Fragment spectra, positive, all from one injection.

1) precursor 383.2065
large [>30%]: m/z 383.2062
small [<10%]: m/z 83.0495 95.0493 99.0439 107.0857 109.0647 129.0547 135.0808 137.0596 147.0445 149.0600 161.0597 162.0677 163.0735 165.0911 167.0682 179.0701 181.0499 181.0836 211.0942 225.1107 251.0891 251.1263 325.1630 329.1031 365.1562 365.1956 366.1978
Neutral losses: H2O to 365.1956. Small ions: 135.0808 C9H11O+, 107.0857 C8H11+, 95.0493 C6H7O+, 83.0495 C5H7O+. Ranked ion formulas (unconfirmed): C21H27N4O3+, score 0.08. tR 117 s.

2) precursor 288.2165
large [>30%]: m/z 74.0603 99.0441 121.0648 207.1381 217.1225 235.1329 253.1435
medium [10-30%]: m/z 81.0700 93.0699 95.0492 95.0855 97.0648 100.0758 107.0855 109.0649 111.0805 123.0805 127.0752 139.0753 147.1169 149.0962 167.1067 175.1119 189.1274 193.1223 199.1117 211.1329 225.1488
Tentative composition C15H30NO4+. This scan alone may not settle the call. tR 122 s.
Fragment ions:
- 225.1488: C13H21O3+ loss of C2H9NO
- 211.1329: C12H19O3+ loss of C3H11NO
- 207.1381: C13H19O2+ loss of C2H11NO2
- 193.1223: C12H17O2+ loss of C3H13NO2
- 189.1274: C13H17O+ loss of C2H13NO3
- 175.1119: C12H15O+
- 149.0962: C10H13O+
- 147.1169: C11H15+
- 139.0753: C8H11O2+
- 127.0752: C7H11O2+
- 123.0805: C8H11O+
- 121.0648: C8H9O+
- 111.0805: C7H11O+
- 109.0649: C7H9O+
- 107.0855: C8H11+
- 99.0441: C5H7O2+
- 97.0648: C6H9O+
- 95.0855: C7H11+
- 95.0492: C6H7O+
- 93.0699: C7H9+
- 81.0700: C6H9+

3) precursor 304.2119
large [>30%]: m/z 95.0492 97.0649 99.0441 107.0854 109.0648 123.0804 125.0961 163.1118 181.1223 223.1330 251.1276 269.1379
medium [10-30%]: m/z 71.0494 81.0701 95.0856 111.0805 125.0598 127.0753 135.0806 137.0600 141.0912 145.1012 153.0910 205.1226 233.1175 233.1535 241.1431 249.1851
C15H30NO5+; most likely C15H26O5 as [M+NH4]+. No structure assigned. This ion alone may not settle the call. tR 124 s.
Fragment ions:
- 241.1431: C13H21O4+ loss of C2H9NO
- 233.1535: C15H21O2+ loss of H9NO3
- 223.1330: C13H19O3+ loss of C2H11NO2
- 205.1226: C13H17O2+ loss of C2H13NO3
- 163.1118: C11H15O+
- 153.0910: C9H13O2+
- 145.1012: C11H13+
- 141.0912: C8H13O2+
- 137.0600: C8H9O2+
- 135.0806: C9H11O+
- 127.0753: C7H11O2+
- 125.0961: C8H13O+
- 125.0598: C7H9O2+
- 123.0804: C8H11O+
- 111.0805: C7H11O+
- 109.0648: C7H9O+
- 107.0854: C8H11+
- 99.0441: C5H7O2+
- 97.0649: C6H9O+
- 95.0856: C7H11+
- 95.0492: C6H7O+
- 81.0701: C6H9+
- 71.0494: C4H7O+

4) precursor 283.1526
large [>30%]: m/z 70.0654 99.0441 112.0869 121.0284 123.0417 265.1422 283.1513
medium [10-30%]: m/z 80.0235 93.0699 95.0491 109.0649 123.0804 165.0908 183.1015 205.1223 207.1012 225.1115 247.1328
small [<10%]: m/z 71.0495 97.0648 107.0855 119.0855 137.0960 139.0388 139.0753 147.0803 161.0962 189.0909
Neutral losses: H2O to 265.1422, 2 H2O to 247.1328. Small ions: 119.0855 C9H11+, 107.0855 C8H11+, 93.0699 C7H9+, 80.0235 C3H2N3+, 71.0495 C4H7O+, 70.0654 C4H8N+. tR 125 s.

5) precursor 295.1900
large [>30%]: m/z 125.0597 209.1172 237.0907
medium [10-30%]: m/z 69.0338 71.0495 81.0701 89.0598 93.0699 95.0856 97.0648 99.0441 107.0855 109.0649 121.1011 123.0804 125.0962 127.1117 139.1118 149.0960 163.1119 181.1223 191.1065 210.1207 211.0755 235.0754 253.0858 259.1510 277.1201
Tentative composition C17H27O4+. tR 125 s.
Fragment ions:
- 209.1172: C12H17O3+ loss of C5H10O
- 191.1065: C12H15O2+
- 181.1223: C11H17O2+
- 163.1119: C11H15O+
- 149.0960: C10H13O+
- 139.1118: C9H15O+
- 127.1117: C8H15O+
- 125.0962: C8H13O+
- 125.0597: C7H9O2+
- 123.0804: C8H11O+
- 109.0649: C7H9O+
- 107.0855: C8H11+
- 99.0441: C5H7O2+
- 97.0648: C6H9O+
- 95.0856: C7H11+
- 93.0699: C7H9+
- 81.0701: C6H9+
- 71.0495: C4H7O+
- 69.0338: C4H5O+

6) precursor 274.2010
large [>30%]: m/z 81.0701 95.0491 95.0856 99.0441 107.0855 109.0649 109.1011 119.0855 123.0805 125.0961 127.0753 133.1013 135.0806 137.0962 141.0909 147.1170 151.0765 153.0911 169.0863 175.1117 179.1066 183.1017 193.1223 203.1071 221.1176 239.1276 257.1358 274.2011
Tentative composition C14H28NO4+. This scan alone may not settle the call. tR 130 s.
Fragment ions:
- 274.2011: C14H28NO4+ precursor
- 193.1223: C12H17O2+ loss of C2H11NO2
- 179.1066: C11H15O2+ loss of C3H13NO2
- 175.1117: C12H15O+ loss of C2H13NO3
- 147.1170: C11H15+
- 141.0909: C8H13O2+
- 137.0962: C9H13O+
- 135.0806: C9H11O+
- 133.1013: C10H13+
- 127.0753: C7H11O2+
- 125.0961: C8H13O+
- 123.0805: C8H11O+
- 119.0855: C9H11+
- 109.1011: C8H13+
- 109.0649: C7H9O+
- 107.0855: C8H11+
- 99.0441: C5H7O2+
- 95.0856: C7H11+
- 95.0491: C6H7O+
- 81.0701: C6H9+

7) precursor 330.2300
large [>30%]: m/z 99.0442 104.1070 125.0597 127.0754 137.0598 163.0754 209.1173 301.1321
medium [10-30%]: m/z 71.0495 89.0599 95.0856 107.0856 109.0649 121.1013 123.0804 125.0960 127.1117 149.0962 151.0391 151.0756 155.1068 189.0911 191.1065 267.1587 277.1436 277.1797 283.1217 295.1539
Small ions: 109.0649 C7H9O+, 107.0856 C8H11+, 104.1070 C5H14NO+, 95.0856 C7H11+, 89.0599 C4H9O2+, 71.0495 C4H7O+. tR 130 s.

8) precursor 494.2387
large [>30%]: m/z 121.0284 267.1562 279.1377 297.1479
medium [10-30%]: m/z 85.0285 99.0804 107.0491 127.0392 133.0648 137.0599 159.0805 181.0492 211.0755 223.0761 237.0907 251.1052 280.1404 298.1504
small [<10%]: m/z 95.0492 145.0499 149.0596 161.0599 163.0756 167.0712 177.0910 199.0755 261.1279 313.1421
C25H36NO9+; most likely C25H32O9 as [M+NH4]+. No structure assigned. tR 131 s.
Fragment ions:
- 313.1421: C19H21O4+
- 297.1479: C19H21O3+
- 261.1279: C19H17O+
- 237.0907: C16H13O2+
- 223.0761: C15H11O2+
- 211.0755: C14H11O2+
- 199.0755: C13H11O2+
- 181.0492: C9H9O4+
- 177.0910: C11H13O2+
- 167.0712: C9H11O3+
- 163.0756: C10H11O2+
- 161.0599: C10H9O2+
- 159.0805: C11H11O+
- 149.0596: C9H9O2+
- 145.0499: C6H9O4+
- 137.0599: C8H9O2+
- 133.0648: C9H9O+
- 127.0392: C6H7O3+
- 121.0284: C7H5O2+
- 107.0491: C7H7O+
- 99.0804: C6H11O+
- 95.0492: C6H7O+
- 85.0285: C4H5O2+

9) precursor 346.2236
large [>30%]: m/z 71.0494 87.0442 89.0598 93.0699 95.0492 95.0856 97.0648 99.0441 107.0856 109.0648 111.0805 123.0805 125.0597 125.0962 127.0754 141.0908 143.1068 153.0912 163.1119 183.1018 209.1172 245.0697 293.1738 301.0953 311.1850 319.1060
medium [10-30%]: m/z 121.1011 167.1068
C17H32NO6+; most likely C17H28O6 as [M+NH4]+. No structure assigned. tR 132 s.
Fragment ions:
- 311.1850: C17H27O5+ loss of H2O + NH3
- 293.1738: C17H25O4+ loss of 2 H2O + NH3
- 183.1018: C10H15O3+
- 167.1068: C10H15O2+
- 163.1119: C11H15O+
- 153.0912: C9H13O2+
- 143.1068: C8H15O2+
- 141.0908: C8H13O2+
- 127.0754: C7H11O2+
- 125.0962: C8H13O+
- 125.0597: C7H9O2+
- 123.0805: C8H11O+
- 111.0805: C7H11O+
- 109.0648: C7H9O+
- 107.0856: C8H11+
- 99.0441: C5H7O2+
- 97.0648: C6H9O+
- 95.0856: C7H11+
- 95.0492: C6H7O+
- 93.0699: C7H9+
- 89.0598: C4H9O2+
- 87.0442: C4H7O2+
- 71.0494: C4H7O+

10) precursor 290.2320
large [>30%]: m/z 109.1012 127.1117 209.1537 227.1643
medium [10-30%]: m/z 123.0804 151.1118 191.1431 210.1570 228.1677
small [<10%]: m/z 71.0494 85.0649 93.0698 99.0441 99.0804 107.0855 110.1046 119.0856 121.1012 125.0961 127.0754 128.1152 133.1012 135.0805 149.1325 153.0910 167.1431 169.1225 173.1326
C15H32NO4+; most likely C15H28O4 as [M+NH4]+. No structure assigned. tR 133 s.
Fragment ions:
- 227.1643: C13H23O3+ loss of C2H9NO
- 209.1537: C13H21O2+ loss of C2H11NO2
- 191.1431: C13H19O+ loss of C2H13NO3
- 173.1326: C13H17+
- 153.0910: C9H13O2+
- 151.1118: C10H15O+
- 149.1325: C11H17+
- 133.1012: C10H13+
- 127.1117: C8H15O+
- 127.0754: C7H11O2+
- 125.0961: C8H13O+
- 123.0804: C8H11O+
- 109.1012: C8H13+
- 99.0441: C5H7O2+
- 85.0649: C5H9O+
- 71.0494: C4H7O+

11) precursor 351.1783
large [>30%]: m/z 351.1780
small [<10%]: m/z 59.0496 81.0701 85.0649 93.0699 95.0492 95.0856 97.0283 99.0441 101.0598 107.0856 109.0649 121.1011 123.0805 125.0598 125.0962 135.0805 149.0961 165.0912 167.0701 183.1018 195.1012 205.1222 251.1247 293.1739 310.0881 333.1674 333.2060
Tentative composition C17H28NaO6+. tR 135 s.
Fragment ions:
- 351.1780: C17H28NaO6+ precursor
- 333.1674: C17H26NaO5+ loss of H2O
- 251.1247: C12H20NaO4+
- 205.1222: C13H17O2+
- 195.1012: C11H15O3+
- 183.1018: C10H15O3+
- 167.0701: C9H11O3+
- 165.0912: C10H13O2+
- 149.0961: C10H13O+
- 135.0805: C9H11O+
- 125.0962: C8H13O+
- 125.0598: C7H9O2+
- 123.0805: C8H11O+
- 109.0649: C7H9O+
- 107.0856: C8H11+
- 101.0598: C5H9O2+
- 99.0441: C5H7O2+
- 97.0283: C5H5O2+
- 95.0856: C7H11+
- 95.0492: C6H7O+
- 93.0699: C7H9+
- 85.0649: C5H9O+
- 81.0701: C6H9+
- 59.0496: C3H7O+

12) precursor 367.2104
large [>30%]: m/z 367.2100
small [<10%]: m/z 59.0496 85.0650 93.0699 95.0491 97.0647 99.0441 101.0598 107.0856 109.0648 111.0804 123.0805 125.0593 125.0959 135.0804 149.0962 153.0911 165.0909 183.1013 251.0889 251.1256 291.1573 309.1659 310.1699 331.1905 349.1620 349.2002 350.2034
Tentatively the lipid FA 18:2;O4 (C18H32O6, [M+Na]+). tR 139 s.
Fragment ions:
- 367.2100: C18H32NaO6+ precursor
- 349.2002: C18H30NaO5+ loss of H2O
- 309.1659: C15H26NaO5+ loss of C3H6O
- 291.1573: C15H24NaO4+ loss of C3H8O2
- 251.1256: C12H20NaO4+
- 251.0889: C11H16NaO5+
- 183.1013: C10H15O3+
- 165.0909: C10H13O2+
- 153.0911: C9H13O2+
- 149.0962: C10H13O+
- 135.0804: C9H11O+
- 125.0959: C8H13O+
- 125.0593: C7H9O2+
- 123.0805: C8H11O+
- 111.0804: C7H11O+
- 109.0648: C7H9O+
- 107.0856: C8H11+
- 101.0598: C5H9O2+
- 99.0441: C5H7O2+
- 97.0647: C6H9O+
- 95.0491: C6H7O+
- 93.0699: C7H9+
- 85.0650: C5H9O+
- 59.0496: C3H7O+

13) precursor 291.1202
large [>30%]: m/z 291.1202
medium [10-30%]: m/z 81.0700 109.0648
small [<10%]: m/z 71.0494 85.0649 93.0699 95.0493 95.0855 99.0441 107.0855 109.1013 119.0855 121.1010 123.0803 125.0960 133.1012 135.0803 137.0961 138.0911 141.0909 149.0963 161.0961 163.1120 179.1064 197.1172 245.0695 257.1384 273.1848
C14H20NaO5+; most likely C14H20O5 as [M+Na]+. No structure assigned. This scan alone may not settle the call. tR 140 s.
Fragment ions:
- 291.1202: C14H20NaO5+ precursor
- 197.1172: C11H17O3+ loss of C3H3NaO2
- 179.1064: C11H15O2+
- 163.1120: C11H15O+
- 161.0961: C11H13O+
- 149.0963: C10H13O+
- 141.0909: C8H13O2+
- 137.0961: C9H13O+
- 135.0803: C9H11O+
- 133.1012: C10H13+
- 125.0960: C8H13O+
- 123.0803: C8H11O+
- 119.0855: C9H11+
- 109.1013: C8H13+
- 109.0648: C7H9O+
- 107.0855: C8H11+
- 99.0441: C5H7O2+
- 95.0855: C7H11+
- 95.0493: C6H7O+
- 93.0699: C7H9+
- 85.0649: C5H9O+
- 81.0700: C6H9+
- 71.0494: C4H7O+

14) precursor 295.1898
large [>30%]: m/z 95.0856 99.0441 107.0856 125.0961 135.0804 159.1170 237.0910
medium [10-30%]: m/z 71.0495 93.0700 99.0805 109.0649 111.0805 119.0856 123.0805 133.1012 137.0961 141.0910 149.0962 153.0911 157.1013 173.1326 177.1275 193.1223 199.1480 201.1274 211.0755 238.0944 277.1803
C17H27O4+; most likely C17H26O4 as [M+H]+. No structure assigned. tR 141 s.
Fragment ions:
- 277.1803: C17H25O3+ loss of H2O
- 201.1274: C14H17O+ loss of C3H10O3
- 199.1480: C15H19+ loss of C2H8O4
- 193.1223: C12H17O2+
- 177.1275: C12H17O+
- 173.1326: C13H17+
- 159.1170: C12H15+
- 157.1013: C12H13+
- 153.0911: C9H13O2+
- 149.0962: C10H13O+
- 141.0910: C8H13O2+
- 137.0961: C9H13O+
- 135.0804: C9H11O+
- 133.1012: C10H13+
- 125.0961: C8H13O+
- 123.0805: C8H11O+
- 119.0856: C9H11+
- 111.0805: C7H11O+
- 109.0649: C7H9O+
- 107.0856: C8H11+
- 99.0805: C6H11O+
- 99.0441: C5H7O2+
- 95.0856: C7H11+
- 93.0700: C7H9+
- 71.0495: C4H7O+

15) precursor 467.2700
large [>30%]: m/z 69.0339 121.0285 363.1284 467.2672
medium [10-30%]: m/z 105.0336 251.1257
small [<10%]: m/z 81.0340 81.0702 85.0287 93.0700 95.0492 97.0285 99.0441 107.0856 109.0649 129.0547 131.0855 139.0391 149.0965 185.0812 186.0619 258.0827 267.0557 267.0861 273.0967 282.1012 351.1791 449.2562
Small ions: 149.0965 C10H13O+, 131.0855 C10H11+, 107.0856 C8H11+, 97.0285 C5H5O2+, 93.0700 C7H9+, 85.0287 C4H5O2+, 81.0702 C6H9+, 81.0340 C5H5O+, 69.0339 C4H5O+. tR 146 s.

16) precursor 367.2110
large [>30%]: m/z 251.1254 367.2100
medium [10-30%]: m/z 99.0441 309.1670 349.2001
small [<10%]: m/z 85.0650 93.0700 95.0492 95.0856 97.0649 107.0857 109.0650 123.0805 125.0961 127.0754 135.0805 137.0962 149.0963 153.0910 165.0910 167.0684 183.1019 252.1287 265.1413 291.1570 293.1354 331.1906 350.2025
Reads as magnesium adduct ion (MgC16H36O5Cl+). tR 150 s.

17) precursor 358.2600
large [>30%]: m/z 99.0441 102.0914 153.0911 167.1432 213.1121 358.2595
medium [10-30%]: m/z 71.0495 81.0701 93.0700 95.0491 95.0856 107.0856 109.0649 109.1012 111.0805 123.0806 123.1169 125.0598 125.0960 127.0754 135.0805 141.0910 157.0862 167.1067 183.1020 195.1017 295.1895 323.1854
Tentative composition C19H36NO5+. tR 151 s.
Fragment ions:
- 358.2595: C19H36NO5+ precursor
- 295.1895: C17H27O4+ loss of C2H9NO
- 213.1121: C11H17O4+
- 195.1017: C11H15O3+
- 183.1020: C10H15O3+
- 167.1432: C11H19O+
- 167.1067: C10H15O2+
- 157.0862: C8H13O3+
- 153.0911: C9H13O2+
- 141.0910: C8H13O2+
- 135.0805: C9H11O+
- 127.0754: C7H11O2+
- 125.0960: C8H13O+
- 125.0598: C7H9O2+
- 123.1169: C9H15+
- 123.0806: C8H11O+
- 111.0805: C7H11O+
- 109.1012: C8H13+
- 109.0649: C7H9O+
- 107.0856: C8H11+
- 102.0914: C5H12NO+
- 99.0441: C5H7O2+
- 95.0856: C7H11+
- 95.0491: C6H7O+
- 93.0700: C7H9+
- 81.0701: C6H9+
- 71.0495: C4H7O+

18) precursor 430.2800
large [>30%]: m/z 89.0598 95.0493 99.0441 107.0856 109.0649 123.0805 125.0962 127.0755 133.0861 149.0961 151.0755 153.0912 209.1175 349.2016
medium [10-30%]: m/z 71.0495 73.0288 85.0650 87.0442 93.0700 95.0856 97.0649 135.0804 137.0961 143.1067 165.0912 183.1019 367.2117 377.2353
Tentative composition C22H40NO7+. This scan alone may not settle the call. tR 151 s.
Fragment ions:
- 367.2117: C20H31O6+ loss of C2H9NO
- 349.2016: C20H29O5+ loss of C2H11NO2
- 209.1175: C12H17O3+
- 183.1019: C10H15O3+
- 165.0912: C10H13O2+
- 153.0912: C9H13O2+
- 151.0755: C9H11O2+
- 149.0961: C10H13O+
- 143.1067: C8H15O2+
- 137.0961: C9H13O+
- 135.0804: C9H11O+
- 133.0861: C6H13O3+
- 127.0755: C7H11O2+
- 125.0962: C8H13O+
- 123.0805: C8H11O+
- 109.0649: C7H9O+
- 107.0856: C8H11+
- 99.0441: C5H7O2+
- 97.0649: C6H9O+
- 95.0856: C7H11+
- 95.0493: C6H7O+
- 93.0700: C7H9+
- 89.0598: C4H9O2+
- 87.0442: C4H7O2+
- 85.0650: C5H9O+
- 73.0288: C3H5O2+
- 71.0495: C4H7O+

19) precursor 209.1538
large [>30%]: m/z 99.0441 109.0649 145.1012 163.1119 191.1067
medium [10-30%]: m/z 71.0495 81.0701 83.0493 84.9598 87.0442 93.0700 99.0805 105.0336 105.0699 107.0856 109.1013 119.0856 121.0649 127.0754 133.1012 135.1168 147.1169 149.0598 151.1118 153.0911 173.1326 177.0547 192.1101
C13H21O2+; most likely C13H20O2 as [M+H]+. No structure assigned. tR 152 s.
Fragment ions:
- 173.1326: C13H17+ loss of 2 H2O
- 163.1119: C11H15O+ loss of C2H6O
- 153.0911: C9H13O2+ loss of C4H8
- 151.1118: C10H15O+ loss of C3H6O
- 147.1169: C11H15+ loss of C2H6O2
- 145.1012: C11H13+ loss of C2H8O2
- 135.1168: C10H15+ loss of C3H6O2
- 133.1012: C10H13+ loss of C3H8O2
- 127.0754: C7H11O2+ loss of C6H10
- 121.0649: C8H9O+ loss of C5H12O
- 119.0856: C9H11+ loss of C4H10O2
- 109.1013: C8H13+
- 109.0649: C7H9O+
- 107.0856: C8H11+
- 105.0699: C8H9+
- 105.0336: C7H5O+
- 99.0805: C6H11O+
- 99.0441: C5H7O2+
- 93.0700: C7H9+
- 87.0442: C4H7O2+
- 83.0493: C5H7O+
- 81.0701: C6H9+
- 71.0495: C4H7O+

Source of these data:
Sample origin: Homo sapiens
Acquired on: Q Exactive
Run details: time: day 2; material: arm skin swab; method: C18 reverse phase, positive ESI, Q Exactive; extract: ethanol-water (9:1)
Repository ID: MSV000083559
